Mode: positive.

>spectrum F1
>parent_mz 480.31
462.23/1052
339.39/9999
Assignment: Ion formula probably C23H47NO7P+. This scan alone may not settle the call. The spectrum may be mixed. Eluted at 76.2 min. Collision energy 35.

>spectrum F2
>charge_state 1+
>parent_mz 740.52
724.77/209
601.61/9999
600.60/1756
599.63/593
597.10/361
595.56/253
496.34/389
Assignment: Ion formula probably C41H75NO8P+. This scan alone may not settle the call. Eluted at 76.3 min. Collision energy 35.

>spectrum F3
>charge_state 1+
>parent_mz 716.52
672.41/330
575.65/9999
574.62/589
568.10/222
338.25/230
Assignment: Ion formula probably C39H75NO8P+. This scan alone may not settle the call. Eluted at 76.3 min. Collision energy 35.

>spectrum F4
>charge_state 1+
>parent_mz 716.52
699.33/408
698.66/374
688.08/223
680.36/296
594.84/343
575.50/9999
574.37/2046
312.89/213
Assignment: Ion formula probably C39H75NO8P+. Estimated probability 0.74. Eluted at 76.3 min. Collision energy 35.

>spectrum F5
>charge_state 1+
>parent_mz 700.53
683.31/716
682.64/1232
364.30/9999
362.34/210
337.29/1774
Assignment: A weak lead: PE 34:1, C39H76NO8P, [M+H-H2O]+. Estimated probability 0.55. Eluted at 76.5 min. Collision energy 35.

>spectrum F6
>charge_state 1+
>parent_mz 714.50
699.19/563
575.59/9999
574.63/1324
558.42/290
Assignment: Ion formula probably C39H73NO8P+. This scan alone may not settle the call. Eluted at 76.7 min. Collision energy 35.

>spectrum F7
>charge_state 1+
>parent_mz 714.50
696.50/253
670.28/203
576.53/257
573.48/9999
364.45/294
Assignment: Ion formula probably C39H73NO8P+. Estimated probability 0.74. Eluted at 76.8 min. Collision energy 35.

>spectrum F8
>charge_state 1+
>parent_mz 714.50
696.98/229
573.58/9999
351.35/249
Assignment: Ion formula probably C39H73NO8P+. This scan alone may not settle the call. Eluted at 76.9 min. Collision energy 35.

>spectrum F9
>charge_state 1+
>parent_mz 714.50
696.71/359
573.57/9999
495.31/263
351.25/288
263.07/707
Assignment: Ion formula probably C39H73NO8P+. This scan alone may not settle the call. Eluted at 76.9 min. Collision energy 35.

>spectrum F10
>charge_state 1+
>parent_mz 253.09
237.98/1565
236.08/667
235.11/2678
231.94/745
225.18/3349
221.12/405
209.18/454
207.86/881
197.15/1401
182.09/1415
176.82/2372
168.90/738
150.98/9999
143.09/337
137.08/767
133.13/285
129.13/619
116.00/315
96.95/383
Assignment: Ion formula probably C16H13O3+. This scan alone may not settle the call. Eluted at 77.2 min. Collision energy 35.

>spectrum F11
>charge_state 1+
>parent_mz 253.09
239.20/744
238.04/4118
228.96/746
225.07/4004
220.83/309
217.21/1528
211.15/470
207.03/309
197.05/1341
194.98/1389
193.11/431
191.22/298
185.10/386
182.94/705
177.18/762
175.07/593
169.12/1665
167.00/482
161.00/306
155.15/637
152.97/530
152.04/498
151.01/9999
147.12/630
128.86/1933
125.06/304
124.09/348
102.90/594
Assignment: Ion formula probably C16H13O3+. This scan alone may not settle the call. Eluted at 77.2 min. Collision energy 35.

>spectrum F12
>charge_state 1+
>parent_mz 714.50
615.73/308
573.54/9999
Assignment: Ion formula probably C39H73NO8P+. This scan alone may not settle the call. Eluted at 77.3 min. Collision energy 35.

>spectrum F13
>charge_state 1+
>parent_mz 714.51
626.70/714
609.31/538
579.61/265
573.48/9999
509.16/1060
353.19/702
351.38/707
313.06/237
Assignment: Ion formula probably C39H73NO8P+. Estimated probability 0.74. Eluted at 77.4 min. Collision energy 35.

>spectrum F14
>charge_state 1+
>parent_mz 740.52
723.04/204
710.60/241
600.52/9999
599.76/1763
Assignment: Ion formula probably C41H75NO8P+. Eluted at 77.4 min. Collision energy 35.

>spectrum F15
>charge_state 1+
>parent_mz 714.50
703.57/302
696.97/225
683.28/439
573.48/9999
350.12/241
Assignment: A weak lead: PE 32:0, C37H74NO8P, [M+Na]+. Estimated probability 0.55. Eluted at 77.4 min. Collision energy 35.

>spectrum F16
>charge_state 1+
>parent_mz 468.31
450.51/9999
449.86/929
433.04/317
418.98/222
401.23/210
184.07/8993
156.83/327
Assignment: Ion formula probably C22H47NO7P+. Eluted at 77.7 min. Collision energy 35.

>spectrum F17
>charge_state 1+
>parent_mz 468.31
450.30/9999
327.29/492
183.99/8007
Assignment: Ion formula probably C22H47NO7P+. Likely class: Glycerophospholipids. This scan alone may not settle the call. Estimated probability 0.77. Eluted at 77.7 min. Collision energy 35.

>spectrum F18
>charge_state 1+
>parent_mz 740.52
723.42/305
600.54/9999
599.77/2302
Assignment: A weak lead: PE 34:1, C39H76NO8P, [M+Na]+. Another ion of the same compound would help confirm this. Estimated probability 0.65. Eluted at 77.8 min. Collision energy 35.

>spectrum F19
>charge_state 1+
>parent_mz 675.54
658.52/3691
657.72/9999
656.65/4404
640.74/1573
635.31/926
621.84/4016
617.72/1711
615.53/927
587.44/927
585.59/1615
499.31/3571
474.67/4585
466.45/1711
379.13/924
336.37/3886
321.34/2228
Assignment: Likely inorganic or metal-containing ion. Estimated probability 0.65. Eluted at 77.8 min. Collision energy 35.

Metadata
Listed for the study as a whole: food metagenome, blank sample
Instrument: LTQ-FT (Thermo Fisher Scientific)
Sample metadata: organism: food metagenome; food: Cheeses (processed)
Study: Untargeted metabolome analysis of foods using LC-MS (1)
